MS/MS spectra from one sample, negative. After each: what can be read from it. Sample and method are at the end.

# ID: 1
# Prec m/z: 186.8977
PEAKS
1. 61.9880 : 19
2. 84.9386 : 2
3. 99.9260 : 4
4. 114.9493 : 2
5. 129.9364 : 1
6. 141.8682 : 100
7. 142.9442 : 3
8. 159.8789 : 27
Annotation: Reads as inorganic or metal-containing ion. (p = 0.80).

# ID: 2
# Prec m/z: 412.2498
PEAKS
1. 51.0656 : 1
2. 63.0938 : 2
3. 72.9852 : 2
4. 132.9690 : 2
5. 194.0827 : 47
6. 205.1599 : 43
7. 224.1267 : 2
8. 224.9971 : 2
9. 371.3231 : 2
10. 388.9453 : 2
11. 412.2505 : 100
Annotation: Formula candidates: C25H34NO4- (57% of fragment height). The first would be C25H35NO4 as [M-H]-. Under C25H34NO4-: fragment formulas: 205.1599 C14H21O-, 194.0827 C10H12NO3-.

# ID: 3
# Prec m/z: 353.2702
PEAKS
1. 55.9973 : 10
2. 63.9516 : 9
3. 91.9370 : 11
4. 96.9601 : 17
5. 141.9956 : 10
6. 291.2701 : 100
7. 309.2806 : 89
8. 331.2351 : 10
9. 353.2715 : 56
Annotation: Tentative composition C21H37O4-. (p = 0.74).
Assigned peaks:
  353.2715 C21H37O4- (precursor)
  309.2806 C20H37O2- (CO2 lost)
  291.2701 C20H35O- (CH2O3 lost)

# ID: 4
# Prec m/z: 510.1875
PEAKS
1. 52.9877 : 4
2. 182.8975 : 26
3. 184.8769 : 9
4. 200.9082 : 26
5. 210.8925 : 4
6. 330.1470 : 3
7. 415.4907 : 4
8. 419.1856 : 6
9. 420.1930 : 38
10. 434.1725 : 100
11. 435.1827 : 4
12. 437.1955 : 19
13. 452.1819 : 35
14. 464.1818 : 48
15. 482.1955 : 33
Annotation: Formula candidates: C26H28N3O8- (58% of fragment height). Losses from the precursor: CH2O2 to 464.1818.

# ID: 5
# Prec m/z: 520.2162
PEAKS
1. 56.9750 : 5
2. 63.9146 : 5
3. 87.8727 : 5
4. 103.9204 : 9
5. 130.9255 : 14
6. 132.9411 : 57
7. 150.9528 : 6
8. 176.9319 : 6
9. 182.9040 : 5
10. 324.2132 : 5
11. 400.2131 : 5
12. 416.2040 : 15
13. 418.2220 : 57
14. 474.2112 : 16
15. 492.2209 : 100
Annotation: Losses from the precursor: CO to 492.2209, CH2O2 to 474.2112.

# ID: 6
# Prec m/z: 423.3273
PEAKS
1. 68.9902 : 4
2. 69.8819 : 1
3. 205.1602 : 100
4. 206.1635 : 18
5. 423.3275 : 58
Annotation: Ion C29H43O2-, likely [M-H]- of C29H44O2; structure open. Likely class: Benzene and substituted derivatives. (p = 0.89).
Assigned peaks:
  423.3275 C29H43O2- (precursor)
  205.1602 C14H21O-
Ranked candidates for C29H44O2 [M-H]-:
  Antioxidant 702, CC(C)(C)c1cc(Cc2cc(C(C)(C)C)c(O)c(C(C)(C)C)c2)cc(C(C)(C)C)c1O, p=0.30
  CC(C)CCCCCc1ccc(O)c(Cc2cc(CCCCCC(C)C)ccc2O)c1, p=0.03
  none of these, p=0.67

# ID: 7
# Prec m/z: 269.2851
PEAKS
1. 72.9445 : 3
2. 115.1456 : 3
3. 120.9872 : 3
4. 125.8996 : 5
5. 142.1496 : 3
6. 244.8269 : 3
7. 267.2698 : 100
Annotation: Ion C18H37O-, likely [M-H]- of C18H38O; structure open.

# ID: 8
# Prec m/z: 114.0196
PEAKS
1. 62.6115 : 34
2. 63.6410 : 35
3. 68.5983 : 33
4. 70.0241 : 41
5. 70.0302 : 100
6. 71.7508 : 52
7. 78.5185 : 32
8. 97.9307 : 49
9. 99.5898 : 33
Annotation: Ion C4H4NO3-, likely [M-H]- of C4H5NO3; structure open. Much of the strong signal is not assigned to this ion.
